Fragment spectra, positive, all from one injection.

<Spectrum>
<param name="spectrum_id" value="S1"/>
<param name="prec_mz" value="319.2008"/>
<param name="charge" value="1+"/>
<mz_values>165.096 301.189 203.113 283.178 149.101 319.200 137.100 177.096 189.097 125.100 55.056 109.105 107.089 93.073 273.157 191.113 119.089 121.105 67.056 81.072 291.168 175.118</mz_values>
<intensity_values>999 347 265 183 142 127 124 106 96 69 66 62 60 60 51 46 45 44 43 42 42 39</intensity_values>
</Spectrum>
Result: Precursor loses H2O to 301.189, 2 H2O to 283.178. No confident formula. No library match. tR 6.2 min.

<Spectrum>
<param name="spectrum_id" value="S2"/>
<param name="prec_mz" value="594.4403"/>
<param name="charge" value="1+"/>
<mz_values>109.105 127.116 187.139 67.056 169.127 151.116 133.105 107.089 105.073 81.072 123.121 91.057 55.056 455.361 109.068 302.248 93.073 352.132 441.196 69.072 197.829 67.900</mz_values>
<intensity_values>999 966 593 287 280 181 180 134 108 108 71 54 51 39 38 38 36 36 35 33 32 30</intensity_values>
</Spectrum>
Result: Tentative composition C34H60NO7+. Some main peaks are unassigned, so the spectrum may be mixed. tR 7.6 min.

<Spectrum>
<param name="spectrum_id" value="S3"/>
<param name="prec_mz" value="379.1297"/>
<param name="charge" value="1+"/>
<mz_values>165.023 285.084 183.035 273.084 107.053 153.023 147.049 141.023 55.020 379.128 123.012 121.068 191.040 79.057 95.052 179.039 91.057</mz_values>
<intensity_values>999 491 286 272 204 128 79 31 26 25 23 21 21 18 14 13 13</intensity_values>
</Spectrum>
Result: Ranked ion formulas (unconfirmed): C13H23N4O7S+ (score 0.17, explains 92%). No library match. tR 6.2 min.

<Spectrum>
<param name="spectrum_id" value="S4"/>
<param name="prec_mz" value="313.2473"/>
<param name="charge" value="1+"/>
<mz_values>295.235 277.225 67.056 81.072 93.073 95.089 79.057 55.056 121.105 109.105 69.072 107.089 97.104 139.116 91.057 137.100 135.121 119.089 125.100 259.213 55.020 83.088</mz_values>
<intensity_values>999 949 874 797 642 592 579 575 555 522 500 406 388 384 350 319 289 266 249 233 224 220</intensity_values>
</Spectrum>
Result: Precursor loses H2O to 295.235, 2 H2O to 277.225. No confident formula. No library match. tR 6.2 min.

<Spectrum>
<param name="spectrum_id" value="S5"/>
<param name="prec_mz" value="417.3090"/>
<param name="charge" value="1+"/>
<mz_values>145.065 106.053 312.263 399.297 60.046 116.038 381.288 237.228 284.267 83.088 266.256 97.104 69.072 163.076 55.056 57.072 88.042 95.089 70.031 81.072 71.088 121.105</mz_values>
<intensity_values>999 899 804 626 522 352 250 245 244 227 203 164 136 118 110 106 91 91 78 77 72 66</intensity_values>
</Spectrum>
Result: Precursor loses H2O to 399.297, 2 H2O to 381.288. No confident formula. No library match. tR 7.5 min.

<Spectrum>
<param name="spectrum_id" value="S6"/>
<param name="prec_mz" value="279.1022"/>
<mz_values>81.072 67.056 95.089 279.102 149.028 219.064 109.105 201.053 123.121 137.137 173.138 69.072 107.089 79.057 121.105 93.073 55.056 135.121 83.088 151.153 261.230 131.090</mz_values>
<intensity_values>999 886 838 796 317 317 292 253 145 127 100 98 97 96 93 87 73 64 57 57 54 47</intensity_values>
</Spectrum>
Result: Tentative composition C18H15O3+. This scan alone may not settle the call. Some main peaks are unassigned, so the spectrum may be mixed. tR 7.5 min.

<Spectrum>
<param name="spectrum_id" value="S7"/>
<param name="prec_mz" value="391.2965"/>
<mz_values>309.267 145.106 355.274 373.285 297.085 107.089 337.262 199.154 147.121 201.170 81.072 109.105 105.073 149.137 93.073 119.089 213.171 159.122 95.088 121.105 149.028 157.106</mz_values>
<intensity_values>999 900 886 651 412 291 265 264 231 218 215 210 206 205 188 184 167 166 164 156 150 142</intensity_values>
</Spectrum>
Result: Tentative composition C21H40N2NaO3+. This ion alone may not settle the call. Some main peaks are unassigned, so the spectrum may be mixed. tR 6.6 min.

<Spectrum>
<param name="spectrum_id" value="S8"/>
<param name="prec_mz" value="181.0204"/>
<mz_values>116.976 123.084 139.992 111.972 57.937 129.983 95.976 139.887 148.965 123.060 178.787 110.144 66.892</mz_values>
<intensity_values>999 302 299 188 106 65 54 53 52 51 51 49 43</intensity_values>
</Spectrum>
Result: Likely inorganic or metal-containing ion. tR 6.6 min.

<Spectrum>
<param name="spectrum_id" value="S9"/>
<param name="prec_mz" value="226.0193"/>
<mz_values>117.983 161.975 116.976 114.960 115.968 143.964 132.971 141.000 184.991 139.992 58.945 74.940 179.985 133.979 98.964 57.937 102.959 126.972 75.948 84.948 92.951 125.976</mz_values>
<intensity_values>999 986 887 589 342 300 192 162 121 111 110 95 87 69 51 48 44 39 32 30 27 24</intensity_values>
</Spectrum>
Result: Likely inorganic or metal-containing ion. tR 7.7 min.

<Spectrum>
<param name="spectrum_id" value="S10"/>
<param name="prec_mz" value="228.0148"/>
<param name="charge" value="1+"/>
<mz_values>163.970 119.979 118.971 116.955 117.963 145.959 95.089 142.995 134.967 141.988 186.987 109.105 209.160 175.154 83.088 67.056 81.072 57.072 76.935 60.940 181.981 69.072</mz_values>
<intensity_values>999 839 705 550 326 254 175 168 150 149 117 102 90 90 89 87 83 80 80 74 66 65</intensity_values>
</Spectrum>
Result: Likely inorganic or metal-containing ion. tR 7.4 min.

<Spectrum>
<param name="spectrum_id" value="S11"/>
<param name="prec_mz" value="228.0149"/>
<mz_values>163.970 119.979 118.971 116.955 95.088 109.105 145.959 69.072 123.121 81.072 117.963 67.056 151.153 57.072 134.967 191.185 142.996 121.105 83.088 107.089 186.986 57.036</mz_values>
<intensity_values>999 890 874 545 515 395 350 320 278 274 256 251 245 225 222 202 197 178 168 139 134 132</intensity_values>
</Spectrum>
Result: Likely inorganic or metal-containing ion. tR 7.0 min.

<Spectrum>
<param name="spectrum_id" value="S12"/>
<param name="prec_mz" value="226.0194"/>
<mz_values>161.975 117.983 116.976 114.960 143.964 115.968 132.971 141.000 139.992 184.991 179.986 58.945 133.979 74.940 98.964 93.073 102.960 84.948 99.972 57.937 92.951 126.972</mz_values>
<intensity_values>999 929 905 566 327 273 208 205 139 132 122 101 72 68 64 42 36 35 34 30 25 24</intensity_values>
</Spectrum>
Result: Likely inorganic or metal-containing ion. tR 7.1 min.

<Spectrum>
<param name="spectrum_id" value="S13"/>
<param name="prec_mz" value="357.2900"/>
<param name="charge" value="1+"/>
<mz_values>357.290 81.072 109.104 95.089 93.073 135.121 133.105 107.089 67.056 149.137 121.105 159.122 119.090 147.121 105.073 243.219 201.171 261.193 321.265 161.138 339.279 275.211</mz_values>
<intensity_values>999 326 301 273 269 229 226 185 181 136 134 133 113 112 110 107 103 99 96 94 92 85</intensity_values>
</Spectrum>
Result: Tentative composition C18H37N4O3+. The call may need more than this one scan. Some main peaks are unassigned, so the spectrum may be mixed. tR 7.0 min.

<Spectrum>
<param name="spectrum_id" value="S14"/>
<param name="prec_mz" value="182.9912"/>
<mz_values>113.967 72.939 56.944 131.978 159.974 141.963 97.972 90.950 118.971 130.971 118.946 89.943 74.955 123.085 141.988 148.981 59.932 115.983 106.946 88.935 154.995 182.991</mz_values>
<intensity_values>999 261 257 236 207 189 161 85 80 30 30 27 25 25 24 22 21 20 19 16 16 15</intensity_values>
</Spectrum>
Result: Likely inorganic or metal-containing ion. tR 7.1 min.

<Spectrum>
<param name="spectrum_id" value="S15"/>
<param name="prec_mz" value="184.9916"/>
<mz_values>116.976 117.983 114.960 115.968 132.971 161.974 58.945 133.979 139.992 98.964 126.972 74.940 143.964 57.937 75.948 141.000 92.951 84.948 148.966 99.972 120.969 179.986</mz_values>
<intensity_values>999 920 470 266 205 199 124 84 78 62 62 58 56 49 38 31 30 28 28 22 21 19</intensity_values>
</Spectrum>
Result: Likely inorganic or metal-containing ion. tR 7.1 min.

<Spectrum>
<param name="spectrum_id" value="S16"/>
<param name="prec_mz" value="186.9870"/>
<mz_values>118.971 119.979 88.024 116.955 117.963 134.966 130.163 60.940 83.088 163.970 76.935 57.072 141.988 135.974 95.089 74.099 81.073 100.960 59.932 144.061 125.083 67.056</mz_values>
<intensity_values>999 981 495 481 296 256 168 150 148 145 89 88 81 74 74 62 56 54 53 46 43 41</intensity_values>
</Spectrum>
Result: Likely inorganic or metal-containing ion. tR 7.6 min.

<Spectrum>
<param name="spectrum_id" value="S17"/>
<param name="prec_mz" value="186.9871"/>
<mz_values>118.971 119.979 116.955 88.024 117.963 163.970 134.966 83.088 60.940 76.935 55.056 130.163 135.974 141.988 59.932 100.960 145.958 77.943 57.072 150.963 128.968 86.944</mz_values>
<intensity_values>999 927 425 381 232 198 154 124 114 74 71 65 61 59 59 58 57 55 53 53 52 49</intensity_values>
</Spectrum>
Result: Likely inorganic or metal-containing ion. tR 7.1 min.

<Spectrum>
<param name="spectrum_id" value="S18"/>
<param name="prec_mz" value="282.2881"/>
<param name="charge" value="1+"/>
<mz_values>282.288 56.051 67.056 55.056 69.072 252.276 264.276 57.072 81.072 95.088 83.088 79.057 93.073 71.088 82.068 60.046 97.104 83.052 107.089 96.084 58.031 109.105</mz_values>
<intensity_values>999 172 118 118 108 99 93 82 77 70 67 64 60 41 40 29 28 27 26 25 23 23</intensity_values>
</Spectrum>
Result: Precursor loses H2O to 264.276, CH2O to 252.276. No confident formula. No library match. tR 6.7 min.

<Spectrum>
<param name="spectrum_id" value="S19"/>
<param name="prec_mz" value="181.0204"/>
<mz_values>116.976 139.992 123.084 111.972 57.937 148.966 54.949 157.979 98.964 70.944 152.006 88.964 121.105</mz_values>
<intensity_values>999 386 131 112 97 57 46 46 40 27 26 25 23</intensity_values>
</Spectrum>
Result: Likely inorganic or metal-containing ion. tR 7.0 min.

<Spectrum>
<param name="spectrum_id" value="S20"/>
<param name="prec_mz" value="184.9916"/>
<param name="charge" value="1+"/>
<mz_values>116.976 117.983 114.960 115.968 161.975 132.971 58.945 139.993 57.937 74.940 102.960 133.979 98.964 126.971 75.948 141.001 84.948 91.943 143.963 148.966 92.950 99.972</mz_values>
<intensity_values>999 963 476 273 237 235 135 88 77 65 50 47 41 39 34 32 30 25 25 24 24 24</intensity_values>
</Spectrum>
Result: Likely inorganic or metal-containing ion. tR 6.5 min.

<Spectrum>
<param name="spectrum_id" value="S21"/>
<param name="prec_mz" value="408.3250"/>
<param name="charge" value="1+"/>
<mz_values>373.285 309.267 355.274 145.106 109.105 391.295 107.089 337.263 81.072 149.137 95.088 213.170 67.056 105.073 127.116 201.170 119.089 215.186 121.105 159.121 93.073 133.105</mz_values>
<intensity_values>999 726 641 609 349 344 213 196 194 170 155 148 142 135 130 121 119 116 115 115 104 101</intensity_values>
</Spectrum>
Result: Precursor loses H2O + NH3 to 373.285. Ranked ion formulas (unconfirmed): C23H42N3O3+ (score 0.68, explains 37%). If right, neutral C23H41N3O3, [M+H]+. Under C23H42N3O3+: fragments: 391.295 C23H39N2O3+, 373.285 C23H37N2O2+, 355.274 C23H35N2O+. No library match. tR 6.6 min.

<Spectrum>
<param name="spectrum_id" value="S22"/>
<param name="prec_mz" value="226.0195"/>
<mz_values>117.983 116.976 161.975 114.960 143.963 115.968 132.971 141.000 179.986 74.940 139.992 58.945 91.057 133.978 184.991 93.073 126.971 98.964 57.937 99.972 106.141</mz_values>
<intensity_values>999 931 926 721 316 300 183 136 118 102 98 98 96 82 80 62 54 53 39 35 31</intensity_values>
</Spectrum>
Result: Likely inorganic or metal-containing ion. tR 6.3 min.

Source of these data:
Species: Mus musculus
Acquired on: Q Exactive
Study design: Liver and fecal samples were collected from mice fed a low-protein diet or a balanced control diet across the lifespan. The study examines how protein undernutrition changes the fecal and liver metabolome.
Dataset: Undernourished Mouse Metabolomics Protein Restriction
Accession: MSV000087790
